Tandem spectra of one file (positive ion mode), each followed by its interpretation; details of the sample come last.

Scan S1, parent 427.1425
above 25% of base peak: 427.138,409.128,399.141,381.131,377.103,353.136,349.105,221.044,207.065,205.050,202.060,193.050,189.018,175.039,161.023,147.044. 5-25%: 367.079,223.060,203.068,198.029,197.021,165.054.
Likely metal adduct ion. It comes off at 243 s.

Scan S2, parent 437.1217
above 25% of base peak: 405.094,229.047 [C11H10NaO4+],207.065 [C11H11O4+],193.050 [C10H9O4+],175.039 [C10H7O3+]. 5-25%: 437.125 [precursor],409.127 [C21H22NaO7+ (CO lost)],377.099 [C20H18NaO6+ (C2H4O2 lost)],345.071,241.123 [C16H17O2+],231.138 [C15H19O2+],231.064 [C11H12NaO4+],230.056,213.128 [C15H17O+],201.164,199.037 [C10H8NaO3+],198.029 [C10H7NaO3+•],197.021 [C10H6NaO3+],165.055 [C9H9O3+],147.044 [C9H7O2+],119.049 [C8H7O+],95.086 [C7H11+].
C22H22NaO8+; most likely C22H22O8 as [M+Na]+. No structure assigned. A better scan would help confirm this. It comes off at 252 s.

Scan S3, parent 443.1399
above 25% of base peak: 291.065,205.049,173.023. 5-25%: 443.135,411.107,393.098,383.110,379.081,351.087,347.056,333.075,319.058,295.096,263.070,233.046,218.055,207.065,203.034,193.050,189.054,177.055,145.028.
Likely metal adduct ion. It comes off at 258 s.

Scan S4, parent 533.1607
above 25% of base peak: 533.163 [precursor],501.137 [C23H26NaO11+ (CH4O lost)],399.105 [C19H20NaO8+]. 5-25%: 473.139,469.109,455.131 [C22H24NaO9+ (C2H6O3 lost)],442.096,431.133 [C20H24NaO9+],367.079 [C18H16NaO7+],355.114,319.373. below 5%: 140.083,132.050,88.004.
Best ion formula, uncertain: C24H30NaO12+. It comes off at 259 s.

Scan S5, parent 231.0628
above 25% of base peak: 231.063 [precursor],213.128,213.052 [C11H10NaO3+ (H2O lost)],199.037 [C10H8NaO3+ (CH4O lost)]. 5-25%: 203.069,202.807,201.127,185.132,185.096,170.109,127.039 [C6H7O3+],109.029 [C6H5O2+],97.029 [C5H5O2+],85.029 [C4H5O2+],81.034 [C5H5O+]. below 5%: 214.890,213.090.
C11H12NaO4+; most likely C11H12O4 as [M+Na]+. No structure assigned. A better scan would help confirm this. It comes off at 252 s.

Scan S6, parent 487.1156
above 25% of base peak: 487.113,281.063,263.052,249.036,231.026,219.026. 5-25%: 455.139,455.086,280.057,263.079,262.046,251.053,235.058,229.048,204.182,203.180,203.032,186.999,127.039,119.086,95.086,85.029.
Small ions: 127.039 C6H7O3+, 119.086 C9H11+, 95.086 C7H11+, 85.029 C4H5O2+. It comes off at 245 s.

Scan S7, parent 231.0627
above 25% of base peak: 231.063 [precursor],199.037 [C10H8NaO3+ (CH4O lost)]. 5-25%: 213.127,213.052 [C11H10NaO3+ (H2O lost)],203.068 [C10H12NaO3+ (CO lost)],185.132. below 5%: 198.104,157.101,143.941,121.102,85.029 [C4H5O2+].
Best ion formula, uncertain: C11H12NaO4+. It comes off at 247 s.

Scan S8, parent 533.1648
above 25% of base peak: 533.163 [precursor],501.136 [C23H26NaO11+ (CH4O lost)],399.105 [C19H20NaO8+]. 5-25%: 515.121,387.151,367.078,355.116 [C18H20NaO6+]. below 5%: 159.007.
Best ion formula, uncertain: C24H30NaO12+. It comes off at 248 s.

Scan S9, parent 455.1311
above 25% of base peak: 437.120 [C22H22NaO8+ (H2O lost)],405.094,229.047 [C11H10NaO4+]. 5-25%: 455.131 [precursor],423.105 [C21H20NaO8+ (CH4O lost)],409.126 [C21H22NaO7+ (CH2O2 lost)],377.099 [C20H18NaO6+ (C2H6O3 lost)],373.068,231.063 [C11H12NaO4+],199.036 [C10H8NaO3+],198.029 [C10H7NaO3+•],197.021 [C10H6NaO3+].
Best ion formula, uncertain: C22H24NaO9+. It comes off at 258 s.

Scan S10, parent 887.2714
above 25% of base peak: 455.131 [C22H24NaO9+],437.120 [C22H22NaO8+],405.094,229.047 [C11H10NaO4+]. 5-25%: 562.092,438.123,423.104,377.100 [C20H18NaO6+],373.069 [C20H14NaO6+],358.821,262.032,231.063 [C11H12NaO4+],199.036 [C10H8NaO3+],198.029 [C10H7NaO3+•],197.021 [C10H6NaO3+]. below 5%: 128.124.
Best ion formula, uncertain: C44H48NaO18+. It comes off at 250 s.

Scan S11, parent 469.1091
above 25% of base peak: 469.109 [precursor],451.098,245.042 [C11H10NaO5+],203.179,119.086 [C9H11+],95.086 [C7H11+]. 5-25%: 425.120,419.073,415.211,393.093,201.164,189.163,187.148 [C14H19+],161.133 [C12H17+],159.117 [C12H15+],147.117 [C11H15+],145.101 [C11H13+],133.101 [C10H13+],121.101 [C9H13+],109.101 [C8H13+],107.086 [C8H11+],105.070 [C8H9+].
C22H22NaO10+; most likely C22H22O10 as [M+Na]+. No structure assigned. Another ion of the same compound would help confirm this. It comes off at 243 s.

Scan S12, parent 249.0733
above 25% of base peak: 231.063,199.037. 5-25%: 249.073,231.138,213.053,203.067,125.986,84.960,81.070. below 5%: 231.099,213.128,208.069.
Losses from the precursor: H2O to 231.063, 2 H2O to 213.053. Small ions: 81.070 C6H9+. Ranked ion formulas (unconfirmed): C11H14NaO5+, score 0.35. It comes off at 249 s.

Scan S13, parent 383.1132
above 25% of base peak: 305.081 [C19H13O4+ (C2H6O3 lost)],191.070 [C11H11O3+],176.047 [C10H8O3+•],175.039 [C10H7O3+]. 5-25%: 365.101,351.085,333.075,323.090,319.060 [C19H11O5+ (C2H8O2 lost)],295.096 [C18H15O4+ (C3H4O3 lost)],291.065 [C18H11O4+ (C3H8O3 lost)],281.081 [C17H13O4+],277.085,263.071 [C17H11O3+],249.092 [C17H13O2+],235.076 [C16H11O2+],190.063 [C11H10O3+•],189.055 [C11H9O3+],159.044 [C10H7O2+],148.052,147.044 [C9H7O2+],119.049 [C8H7O+].
C21H19O7+; most likely C21H18O7 as [M+H]+. No structure assigned. It comes off at 246 s.

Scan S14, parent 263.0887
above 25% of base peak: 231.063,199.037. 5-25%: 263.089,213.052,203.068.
Losses from the precursor: CH4O to 231.063. Ranked ion formulas (unconfirmed): C12H16NaO5+, score 0.22; C9H20KO6+, score 0.16. It comes off at 244 s.

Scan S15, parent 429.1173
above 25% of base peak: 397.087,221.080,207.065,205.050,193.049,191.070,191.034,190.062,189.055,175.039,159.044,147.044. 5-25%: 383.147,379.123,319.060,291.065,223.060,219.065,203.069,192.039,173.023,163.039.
Likely calcium adduct ion: CaC17H24N3O6Na+. It comes off at 246 s.

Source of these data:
Organism or sample type: Stachytarpheta cayennensis
Instrument: Q Exactive
Extract: methanol-water (4:1)
Method: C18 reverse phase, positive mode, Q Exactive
Material: plant
Latitude and longitude as deposited: 21.62 N, 158.01 W
Title: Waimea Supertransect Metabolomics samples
